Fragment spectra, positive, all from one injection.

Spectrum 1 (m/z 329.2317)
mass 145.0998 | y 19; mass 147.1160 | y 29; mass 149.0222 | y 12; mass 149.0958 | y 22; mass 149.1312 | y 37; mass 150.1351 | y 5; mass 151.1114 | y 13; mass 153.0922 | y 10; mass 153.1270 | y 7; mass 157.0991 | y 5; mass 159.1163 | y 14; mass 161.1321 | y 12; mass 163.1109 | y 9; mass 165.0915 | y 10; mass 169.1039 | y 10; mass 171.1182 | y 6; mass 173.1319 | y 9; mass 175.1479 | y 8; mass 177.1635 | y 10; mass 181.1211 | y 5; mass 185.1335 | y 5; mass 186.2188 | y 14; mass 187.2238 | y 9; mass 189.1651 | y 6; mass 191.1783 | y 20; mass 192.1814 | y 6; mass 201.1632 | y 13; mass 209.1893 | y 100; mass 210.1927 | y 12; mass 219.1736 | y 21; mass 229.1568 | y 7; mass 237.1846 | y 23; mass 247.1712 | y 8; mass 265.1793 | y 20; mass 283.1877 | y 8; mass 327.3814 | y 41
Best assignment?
C18H33O5+; most likely C18H32O5 as [M+H]+. No structure assigned. Elutes at 9.7 min.
Peak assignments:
265.1793 C16H25O3+ (C2H8O2 lost)
237.1846 C15H25O2+ (C3H8O3 lost)
229.1568 C16H21O+ (C2H12O4 lost)
219.1736 C15H23O+ (C3H10O4 lost)
209.1893 C14H25O+ (C4H8O4 lost)
201.1632 C15H21+ (C3H12O5 lost)
191.1783 C14H23+ (C4H10O5 lost)
181.1211 C11H17O2+ (C7H16O3 lost)
177.1635 C13H21+ (C5H12O5 lost)
175.1479 C13H19+ (C5H14O5 lost)
173.1319 C13H17+ (C5H16O5 lost)
163.1109 C11H15O+ (C7H18O4 lost)
161.1321 C12H17+ (C6H16O5 lost)
159.1163 C12H15+ (C6H18O5 lost)
153.1270 C10H17O+ (C8H16O4 lost)
151.1114 C10H15O+ (C8H18O4 lost)
149.1312 C11H17+ (C7H16O5 lost)
149.0958 C10H13O+ (C8H20O4 lost)
147.1160 C11H15+ (C7H18O5 lost)
145.0998 C11H13+ (C7H20O5 lost)

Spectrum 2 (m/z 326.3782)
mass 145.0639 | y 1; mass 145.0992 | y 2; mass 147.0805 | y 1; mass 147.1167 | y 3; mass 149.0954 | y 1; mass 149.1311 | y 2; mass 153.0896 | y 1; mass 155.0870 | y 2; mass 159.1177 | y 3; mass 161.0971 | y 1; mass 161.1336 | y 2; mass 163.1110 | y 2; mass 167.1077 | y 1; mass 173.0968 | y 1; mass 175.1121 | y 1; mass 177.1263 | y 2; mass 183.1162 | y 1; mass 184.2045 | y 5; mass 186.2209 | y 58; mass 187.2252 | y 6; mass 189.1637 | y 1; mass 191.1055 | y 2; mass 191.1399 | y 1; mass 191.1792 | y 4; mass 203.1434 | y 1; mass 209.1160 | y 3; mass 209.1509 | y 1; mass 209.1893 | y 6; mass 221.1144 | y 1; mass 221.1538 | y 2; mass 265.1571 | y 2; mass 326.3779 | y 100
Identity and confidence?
Tentatively Didecyl-dimethylammonium, CCCCCCCCCC[N+](C)(C)CCCCCCCCCC or a related isomer (C22H48N, [M]+). Likely class: Organonitrogen compounds. Elutes at 9.7 min.
Ranked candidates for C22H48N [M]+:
Didecyl-dimethylammonium, CCCCCCCCCC[N+](C)(C)CCCCCCCCCC (0.57)
something else (0.43)
Peak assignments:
326.3779 C22H48N+ precursor
186.2209 C12H28N+ (C10H20 lost)
184.2045 C12H26N+ (C10H22 lost)

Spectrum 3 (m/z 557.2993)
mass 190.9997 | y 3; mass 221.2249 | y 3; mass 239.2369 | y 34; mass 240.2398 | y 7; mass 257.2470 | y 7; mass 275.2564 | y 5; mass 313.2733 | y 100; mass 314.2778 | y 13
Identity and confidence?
A weak lead: SQMG 16:0, C25H48O11S, [M+H]+. Elutes at 9.8 min.
Peak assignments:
313.2733 C19H37O3+
275.2564 C16H35O3+
257.2470 C16H33O2+
239.2369 C16H31O+

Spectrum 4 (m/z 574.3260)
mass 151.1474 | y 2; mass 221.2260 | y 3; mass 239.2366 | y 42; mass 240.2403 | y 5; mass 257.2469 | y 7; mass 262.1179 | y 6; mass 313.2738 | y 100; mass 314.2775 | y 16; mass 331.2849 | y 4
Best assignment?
A weak lead: SQMG 16:0, C25H48O11S, [M+NH4]+. Elutes at 9.8 min.
Peak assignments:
331.2849 C19H39O4+
313.2738 C19H37O3+
257.2469 C16H33O2+
239.2366 C16H31O+

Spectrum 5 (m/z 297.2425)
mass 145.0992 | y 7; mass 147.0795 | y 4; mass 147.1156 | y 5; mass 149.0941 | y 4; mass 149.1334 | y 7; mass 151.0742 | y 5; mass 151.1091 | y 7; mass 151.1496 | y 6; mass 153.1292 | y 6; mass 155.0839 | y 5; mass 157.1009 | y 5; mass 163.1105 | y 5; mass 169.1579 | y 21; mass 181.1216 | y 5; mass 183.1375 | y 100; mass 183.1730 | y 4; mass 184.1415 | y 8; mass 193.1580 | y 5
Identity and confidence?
C18H33O3+; most likely C18H32O3 as [M+H]+. No structure assigned. Elutes at 9.9 min.
Peak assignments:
193.1580 C13H21O+ (C5H12O2 lost)
183.1730 C12H23O+ (C6H10O2 lost)
183.1375 C11H19O2+ (C7H14O lost)
181.1216 C11H17O2+ (C7H16O lost)
169.1579 C11H21O+ (C7H12O2 lost)
163.1105 C11H15O+ (C7H18O2 lost)
157.1009 C12H13+ (C6H20O3 lost)
151.0742 C9H11O2+ (C9H22O lost)
147.1156 C11H15+ (C7H18O3 lost)
147.0795 C10H11O+ (C8H22O2 lost)

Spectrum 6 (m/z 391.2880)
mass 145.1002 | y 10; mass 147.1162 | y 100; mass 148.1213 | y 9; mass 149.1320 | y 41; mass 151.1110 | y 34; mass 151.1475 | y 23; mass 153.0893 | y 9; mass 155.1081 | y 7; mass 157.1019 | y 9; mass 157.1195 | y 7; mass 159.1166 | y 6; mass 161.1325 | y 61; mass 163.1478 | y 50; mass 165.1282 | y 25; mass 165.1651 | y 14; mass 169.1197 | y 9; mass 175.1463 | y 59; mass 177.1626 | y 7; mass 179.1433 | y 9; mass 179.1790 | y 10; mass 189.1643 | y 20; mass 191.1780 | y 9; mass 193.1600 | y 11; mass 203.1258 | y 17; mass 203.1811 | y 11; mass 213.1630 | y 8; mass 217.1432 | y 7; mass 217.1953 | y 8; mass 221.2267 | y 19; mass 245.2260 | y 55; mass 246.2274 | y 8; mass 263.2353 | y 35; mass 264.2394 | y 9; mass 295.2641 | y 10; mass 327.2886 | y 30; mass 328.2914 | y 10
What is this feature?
Fragments with one fitting formula: 163.1478 C12H19+, 161.1325 C12H17+, 159.1166 C12H15+, 151.1475 C11H19+, 149.1320 C11H17+, 147.1162 C11H15+, 145.1002 C11H13+. Formula: undetermined. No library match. Elutes at 10.0 min.

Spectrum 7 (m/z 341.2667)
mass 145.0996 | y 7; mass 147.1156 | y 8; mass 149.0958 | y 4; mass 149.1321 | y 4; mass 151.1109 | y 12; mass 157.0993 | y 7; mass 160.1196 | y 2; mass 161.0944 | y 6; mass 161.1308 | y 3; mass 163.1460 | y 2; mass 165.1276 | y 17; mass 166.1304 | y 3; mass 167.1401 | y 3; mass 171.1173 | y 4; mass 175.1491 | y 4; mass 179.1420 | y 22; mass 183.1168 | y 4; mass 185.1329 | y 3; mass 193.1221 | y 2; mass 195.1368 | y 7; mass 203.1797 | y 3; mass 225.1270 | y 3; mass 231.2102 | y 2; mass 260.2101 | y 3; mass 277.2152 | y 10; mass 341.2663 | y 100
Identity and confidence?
Fragments with one fitting formula: 149.1321 C11H17+. Formula: undetermined. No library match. Elutes at 10.4 min.

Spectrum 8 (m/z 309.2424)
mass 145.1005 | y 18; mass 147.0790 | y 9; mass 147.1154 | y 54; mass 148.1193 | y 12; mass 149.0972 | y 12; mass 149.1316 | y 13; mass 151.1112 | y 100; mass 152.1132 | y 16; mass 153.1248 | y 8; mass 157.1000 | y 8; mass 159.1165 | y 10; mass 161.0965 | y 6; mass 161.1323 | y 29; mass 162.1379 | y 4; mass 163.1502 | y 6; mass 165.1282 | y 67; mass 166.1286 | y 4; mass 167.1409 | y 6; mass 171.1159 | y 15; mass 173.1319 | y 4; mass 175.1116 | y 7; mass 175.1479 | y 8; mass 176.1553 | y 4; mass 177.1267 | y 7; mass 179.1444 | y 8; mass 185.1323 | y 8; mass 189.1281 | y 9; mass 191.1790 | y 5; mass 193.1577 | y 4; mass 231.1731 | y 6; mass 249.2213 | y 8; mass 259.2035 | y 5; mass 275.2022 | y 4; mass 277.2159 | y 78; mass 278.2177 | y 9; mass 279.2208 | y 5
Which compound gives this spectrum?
Precursor loses CH4O to 277.2159. Fragments with one fitting formula: 161.1323 C12H17+, 151.1112 C10H15O+, 149.1316 C11H17+. Formula: undetermined. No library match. Elutes at 10.5 min.

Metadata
Sample origin: Synechococcus sp.
MS platform: maXis
Preparation in this study: Seawater DOM extracted on PPL cartridges, mixed with Synechococcus extract at set ratios, dried, redissolved in 200 uL 50% methanol; C18 UHPLC, water/acetonitrile 0.1% formic acid gradient, positive mode DDA on maXis.
Extract: PPL solid phase extract in 50% methanol
Material: seawater DOM plus 45 ug algae extract (high algae proportion)
Method: positive mode, MS2, maXis
Dataset: DOM LCMS Interlab Ring Trial - Lab 10
MassIVE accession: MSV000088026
